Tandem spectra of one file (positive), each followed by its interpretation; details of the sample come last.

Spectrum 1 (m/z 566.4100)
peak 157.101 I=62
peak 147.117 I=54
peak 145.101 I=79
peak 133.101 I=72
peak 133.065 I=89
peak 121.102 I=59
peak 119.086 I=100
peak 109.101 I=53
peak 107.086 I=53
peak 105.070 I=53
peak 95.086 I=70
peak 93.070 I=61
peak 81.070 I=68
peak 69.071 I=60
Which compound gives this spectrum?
Small ions: 95.086 C7H11+, 81.070 C6H9+, 69.071 C5H9+. Retention 9.7 min.

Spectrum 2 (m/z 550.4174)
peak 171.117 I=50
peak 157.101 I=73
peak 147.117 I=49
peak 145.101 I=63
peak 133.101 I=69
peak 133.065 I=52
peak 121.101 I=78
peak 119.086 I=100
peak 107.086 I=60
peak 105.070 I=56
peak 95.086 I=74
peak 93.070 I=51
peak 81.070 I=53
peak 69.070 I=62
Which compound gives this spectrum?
Small ions: 93.070 C7H9+, 81.070 C6H9+, 69.070 C5H9+. Retention 9.7 min.

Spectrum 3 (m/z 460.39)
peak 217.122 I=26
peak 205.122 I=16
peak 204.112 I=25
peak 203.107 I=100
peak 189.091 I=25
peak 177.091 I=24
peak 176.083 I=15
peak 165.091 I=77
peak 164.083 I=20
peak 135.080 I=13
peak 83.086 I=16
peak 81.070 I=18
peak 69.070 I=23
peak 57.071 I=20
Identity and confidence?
Best ion formula, uncertain: C30H51O3+. What was isolated is the M+1 isotope of that ion. Retention 9.7 min.

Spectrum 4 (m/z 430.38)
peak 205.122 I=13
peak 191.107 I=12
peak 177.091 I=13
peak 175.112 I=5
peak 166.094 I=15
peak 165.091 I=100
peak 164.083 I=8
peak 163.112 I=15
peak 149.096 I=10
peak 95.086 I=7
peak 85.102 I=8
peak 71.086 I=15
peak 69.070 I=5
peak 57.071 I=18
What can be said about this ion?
Small ions: 85.102 C6H13+, 71.086 C5H11+, 69.070 C5H9+, 57.071 C4H9+. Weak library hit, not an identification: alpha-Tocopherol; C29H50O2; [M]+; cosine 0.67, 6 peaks. Retention 9.8 min.

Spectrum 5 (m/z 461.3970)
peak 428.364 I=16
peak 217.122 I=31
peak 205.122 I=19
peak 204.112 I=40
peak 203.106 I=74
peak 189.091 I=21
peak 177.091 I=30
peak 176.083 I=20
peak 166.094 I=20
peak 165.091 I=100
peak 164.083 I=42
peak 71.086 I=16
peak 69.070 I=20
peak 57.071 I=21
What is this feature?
Small ions: 71.086 C5H11+, 69.070 C5H9+, 57.071 C4H9+. Retention 9.8 min.

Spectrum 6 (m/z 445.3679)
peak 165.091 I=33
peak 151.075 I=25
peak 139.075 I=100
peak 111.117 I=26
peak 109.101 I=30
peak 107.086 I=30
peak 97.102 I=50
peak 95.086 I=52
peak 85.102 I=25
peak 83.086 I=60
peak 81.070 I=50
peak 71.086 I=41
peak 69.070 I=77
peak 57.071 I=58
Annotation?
Small ions: 111.117 C8H15+, 97.102 C7H13+, 85.102 C6H13+, 83.086 C6H11+, 81.070 C6H9+, 71.086 C5H11+, 69.070 C5H9+, 57.071 C4H9+. Retention 9.8 min.

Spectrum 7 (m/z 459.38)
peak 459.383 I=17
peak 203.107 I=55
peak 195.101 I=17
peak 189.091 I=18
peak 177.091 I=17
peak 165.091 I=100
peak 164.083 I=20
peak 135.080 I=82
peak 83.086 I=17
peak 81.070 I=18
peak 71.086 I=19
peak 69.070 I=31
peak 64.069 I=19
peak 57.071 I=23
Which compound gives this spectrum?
Small ions: 83.086 C6H11+, 81.070 C6H9+, 71.086 C5H11+, 69.070 C5H9+, 57.071 C4H9+. Retention 9.8 min.

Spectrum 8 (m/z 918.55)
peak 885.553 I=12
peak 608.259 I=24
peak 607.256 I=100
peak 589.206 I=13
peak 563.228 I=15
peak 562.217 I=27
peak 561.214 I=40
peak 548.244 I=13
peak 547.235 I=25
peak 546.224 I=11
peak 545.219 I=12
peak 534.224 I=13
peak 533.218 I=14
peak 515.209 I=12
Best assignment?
Best ion formula, uncertain: C55H73N4O8+. What was isolated is the M+1 isotope of that ion. Retention 9.8 min.

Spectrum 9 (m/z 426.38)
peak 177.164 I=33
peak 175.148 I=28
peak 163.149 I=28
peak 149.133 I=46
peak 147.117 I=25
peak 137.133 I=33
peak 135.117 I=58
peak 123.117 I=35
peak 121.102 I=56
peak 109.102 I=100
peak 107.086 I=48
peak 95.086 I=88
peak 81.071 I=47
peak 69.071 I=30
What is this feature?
Small ions: 109.102 C8H13+, 107.086 C8H11+, 95.086 C7H11+, 81.071 C6H9+, 69.071 C5H9+. Retention 9.8 min.

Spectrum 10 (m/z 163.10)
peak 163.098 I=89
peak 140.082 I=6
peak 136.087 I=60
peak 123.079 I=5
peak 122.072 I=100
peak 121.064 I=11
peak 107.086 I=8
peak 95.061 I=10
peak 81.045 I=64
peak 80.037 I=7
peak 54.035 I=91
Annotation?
Small ions: 95.061 C5H7N2+, 81.045 C4H5N2+, 54.035 C3H4N+. Retention 9.9 min.

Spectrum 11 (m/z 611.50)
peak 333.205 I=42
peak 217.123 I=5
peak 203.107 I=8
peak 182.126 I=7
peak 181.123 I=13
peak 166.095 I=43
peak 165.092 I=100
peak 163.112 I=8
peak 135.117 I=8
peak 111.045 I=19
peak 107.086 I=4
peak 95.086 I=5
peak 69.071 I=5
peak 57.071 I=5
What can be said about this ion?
Small ions: 95.086 C7H11+, 69.071 C5H9+, 57.071 C4H9+. Retention 10.0 min.

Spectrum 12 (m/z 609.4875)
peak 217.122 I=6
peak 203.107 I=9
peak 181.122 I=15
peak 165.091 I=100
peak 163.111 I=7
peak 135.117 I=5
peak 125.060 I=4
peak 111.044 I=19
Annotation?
No confident match or formula. Retention 10.0 min.

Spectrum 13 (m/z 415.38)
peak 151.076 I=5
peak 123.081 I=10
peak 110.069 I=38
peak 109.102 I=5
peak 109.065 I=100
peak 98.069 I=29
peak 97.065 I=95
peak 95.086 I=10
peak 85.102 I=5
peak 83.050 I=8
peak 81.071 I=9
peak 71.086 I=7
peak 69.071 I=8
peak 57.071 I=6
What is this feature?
Small ions: 95.086 C7H11+, 85.102 C6H13+, 81.071 C6H9+, 71.086 C5H11+, 69.071 C5H9+, 57.071 C4H9+. Retention 10.0 min.

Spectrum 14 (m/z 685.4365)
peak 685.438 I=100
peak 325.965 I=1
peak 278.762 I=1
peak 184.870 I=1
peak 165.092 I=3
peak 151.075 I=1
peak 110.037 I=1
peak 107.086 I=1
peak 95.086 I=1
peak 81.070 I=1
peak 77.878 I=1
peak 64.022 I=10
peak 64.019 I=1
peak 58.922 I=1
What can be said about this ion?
Small ions: 107.086 C8H11+, 95.086 C7H11+, 81.070 C6H9+, 64.019 C4H2N+. Retention 10.0 min.

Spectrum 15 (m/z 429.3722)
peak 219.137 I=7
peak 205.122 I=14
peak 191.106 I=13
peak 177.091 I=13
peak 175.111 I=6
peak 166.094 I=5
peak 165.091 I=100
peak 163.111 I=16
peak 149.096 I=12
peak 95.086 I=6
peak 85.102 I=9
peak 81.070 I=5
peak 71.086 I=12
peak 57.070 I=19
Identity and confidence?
Small ions: 85.102 C6H13+, 71.086 C5H11+, 57.070 C4H9+. Retention 10.0 min.

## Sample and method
Source: Euphorbiaceae
Instrument: Q-Exactive Plus
Preparation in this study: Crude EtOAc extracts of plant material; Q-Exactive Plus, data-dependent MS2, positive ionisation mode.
Material: plant crude extract
Extract: ethyl acetate
Method: Q-Exactive Plus, ddMS2, positive mode
Setting: New Caledonia
Project: New Caledonian Euphorbiaceae part1
Keywords: euphorbiaceae, new-caledonia
